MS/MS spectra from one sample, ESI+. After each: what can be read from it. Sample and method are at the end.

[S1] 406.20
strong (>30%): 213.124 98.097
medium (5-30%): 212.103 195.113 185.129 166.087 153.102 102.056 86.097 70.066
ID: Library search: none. No confident formula. Small ions: 102.056 C4H8NO2+, 98.097 C6H12N+, 86.097 C5H12N+, 70.066 C4H8N+. RT = 1178 s

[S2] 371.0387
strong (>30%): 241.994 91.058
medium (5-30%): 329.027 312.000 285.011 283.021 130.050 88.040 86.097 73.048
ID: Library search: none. No confident formula. Small ions: 88.040 C3H6NO2+, 86.097 C5H12N+. RT = 1167 s

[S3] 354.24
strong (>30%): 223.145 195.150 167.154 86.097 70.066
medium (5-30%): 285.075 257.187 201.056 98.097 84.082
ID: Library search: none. No confident formula. Small ions: 98.097 C6H12N+, 86.097 C5H12N+, 84.082 C5H10N+, 70.066 C4H8N+. RT = 1179 s

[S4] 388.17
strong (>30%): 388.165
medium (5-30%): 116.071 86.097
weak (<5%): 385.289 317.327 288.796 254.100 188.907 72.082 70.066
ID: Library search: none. No confident formula. Small ions: 116.071 C5H10NO2+, 86.097 C5H12N+, 72.082 C4H10N+, 70.066 C4H8N+. RT = 1190 s

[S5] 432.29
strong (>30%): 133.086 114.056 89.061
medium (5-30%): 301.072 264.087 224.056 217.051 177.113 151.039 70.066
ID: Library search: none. No confident formula. Small ions: 89.061 C4H9O2+, 70.066 C4H8N+. RT = 1177 s

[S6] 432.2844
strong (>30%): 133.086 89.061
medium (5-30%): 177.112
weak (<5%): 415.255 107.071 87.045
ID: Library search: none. No confident formula. Small ions: 89.061 C4H9O2+. RT = 1183 s

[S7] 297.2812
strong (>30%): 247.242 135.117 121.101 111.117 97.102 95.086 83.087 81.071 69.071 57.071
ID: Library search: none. No confident formula. Small ions: 111.117 C8H15+, 97.102 C7H13+, 83.087 C6H11+, 81.071 C6H9+, 69.071 C5H9+, 57.071 C4H9+. RT = 1172 s

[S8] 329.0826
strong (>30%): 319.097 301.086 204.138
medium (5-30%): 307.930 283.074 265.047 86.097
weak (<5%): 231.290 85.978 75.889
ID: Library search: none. No confident formula. Small ions: 86.097 C5H12N+. RT = 1167 s

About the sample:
Organism: Streptomyces coelicolor
Acquired on: Diones UltiMate 3000
Study design: UPLC-MS/MS of crude extracts from Streptomyces coelicolor strains, apparently including mutants named actAB, soxR and 511, 145.
Preparation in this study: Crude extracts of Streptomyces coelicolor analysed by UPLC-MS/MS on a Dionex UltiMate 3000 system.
Title: Streptomyces data August 2019
